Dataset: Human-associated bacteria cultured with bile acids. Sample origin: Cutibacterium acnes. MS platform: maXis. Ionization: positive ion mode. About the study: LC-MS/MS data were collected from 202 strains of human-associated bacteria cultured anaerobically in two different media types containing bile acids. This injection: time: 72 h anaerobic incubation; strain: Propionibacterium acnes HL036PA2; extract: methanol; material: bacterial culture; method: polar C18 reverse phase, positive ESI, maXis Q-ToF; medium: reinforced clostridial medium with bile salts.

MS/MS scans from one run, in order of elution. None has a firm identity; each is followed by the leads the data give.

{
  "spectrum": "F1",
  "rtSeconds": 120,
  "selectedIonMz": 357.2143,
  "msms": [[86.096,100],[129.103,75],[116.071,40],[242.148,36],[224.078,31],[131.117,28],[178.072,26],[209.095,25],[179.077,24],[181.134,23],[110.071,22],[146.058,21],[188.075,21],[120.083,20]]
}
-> Ion C16H29N4O5+, likely [M+H]+ of C16H28N4O5; structure open. A better scan would help confirm this.
Peak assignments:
  86.096 C5H12N+
  110.071 C5H8N3+
  116.071 C5H10NO2+
  129.103 C6H13N2O+
  131.117 C6H15N2O+
  146.058 C7H6N4+•
  178.072 C6H12NO5+ (loss of C10H17N3)
  179.077 C4H11N4O4+ (loss of C12H18O)
  181.134 C10H17N2O+ (loss of C6H12N2O4)

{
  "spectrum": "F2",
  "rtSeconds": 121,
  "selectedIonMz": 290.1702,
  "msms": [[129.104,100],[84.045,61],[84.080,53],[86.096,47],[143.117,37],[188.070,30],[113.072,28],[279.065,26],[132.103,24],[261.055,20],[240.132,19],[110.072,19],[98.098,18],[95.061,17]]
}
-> Composition C12H24N3O5+; not identified further. A better scan would help confirm this.

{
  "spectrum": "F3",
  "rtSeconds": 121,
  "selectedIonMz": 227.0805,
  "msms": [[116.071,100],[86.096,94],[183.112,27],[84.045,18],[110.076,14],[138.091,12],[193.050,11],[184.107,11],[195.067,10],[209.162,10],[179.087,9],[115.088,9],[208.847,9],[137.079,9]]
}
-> Small ions: 116.071 C5H10NO2+, 86.096 C5H12N+, 84.045 C4H6NO+.

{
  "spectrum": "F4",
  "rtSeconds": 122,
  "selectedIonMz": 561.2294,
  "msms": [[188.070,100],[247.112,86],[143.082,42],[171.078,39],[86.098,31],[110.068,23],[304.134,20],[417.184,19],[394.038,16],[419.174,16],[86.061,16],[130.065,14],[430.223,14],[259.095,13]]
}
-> Likely phosphoramidon, CC(C)CC(NP(=O)(O)OC1OC(C)C(O)C(O)C1O)C(=O)NC(Cc1c[nH]c2ccccc12)C(=O)O or a close isomer (C23H34N3O10P, [M+NH4]+). A better scan would help confirm this.
Candidates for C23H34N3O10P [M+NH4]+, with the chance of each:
  0.40 phosphoramidon, CC(C)CC(NP(=O)(O)OC1OC(C)C(O)C(O)C1O)C(=O)NC(Cc1c[nH]c2ccccc12)C(=O)O
  0.60 not listed
Peak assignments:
  130.065 C9H8N+
  143.082 C6H11N2O2+
  171.078 C5H16O4P+
  419.174 C21H28N2O5P+ (loss of C2H10N2O5)

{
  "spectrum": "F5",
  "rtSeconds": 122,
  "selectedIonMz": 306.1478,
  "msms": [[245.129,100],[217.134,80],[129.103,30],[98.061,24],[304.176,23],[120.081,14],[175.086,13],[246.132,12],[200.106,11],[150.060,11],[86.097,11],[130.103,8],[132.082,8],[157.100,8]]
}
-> Ion formula probably C12H24N3O4S+. A better scan would help confirm this.

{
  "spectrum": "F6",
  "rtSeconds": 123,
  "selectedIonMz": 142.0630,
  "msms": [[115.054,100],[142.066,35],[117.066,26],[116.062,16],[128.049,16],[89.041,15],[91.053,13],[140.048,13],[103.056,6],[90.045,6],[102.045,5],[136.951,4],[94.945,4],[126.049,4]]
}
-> Small ions: 115.054 C9H7+.

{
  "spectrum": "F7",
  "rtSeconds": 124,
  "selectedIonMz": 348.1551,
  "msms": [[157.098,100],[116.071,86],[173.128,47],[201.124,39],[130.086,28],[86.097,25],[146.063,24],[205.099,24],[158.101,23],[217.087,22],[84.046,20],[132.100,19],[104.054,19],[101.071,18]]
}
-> Ion C17H22N3O5+, likely [M+H]+ of C17H21N3O5; structure open. A better scan would help confirm this.
Peak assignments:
  86.097 C5H12N+
  101.071 C4H9N2O+
  116.071 C5H10NO2+
  130.086 C6H12NO2+
  157.098 C7H13N2O2+ (loss of C10H9NO3)
  173.128 C8H17N2O2+ (loss of C9H5NO3)
  201.124 C9H17N2O3+ (loss of C8H5NO2)
  217.087 C13H13O3+ (loss of C4H9N3O2)

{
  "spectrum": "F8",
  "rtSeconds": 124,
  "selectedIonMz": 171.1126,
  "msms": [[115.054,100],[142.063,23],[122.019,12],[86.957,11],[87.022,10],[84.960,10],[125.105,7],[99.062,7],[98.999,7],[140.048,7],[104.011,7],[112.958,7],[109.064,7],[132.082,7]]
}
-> Ion C8H15N2O2+, likely [M+H]+ of C8H14N2O2; structure open. Some main peaks are unassigned, so the spectrum may be mixed.
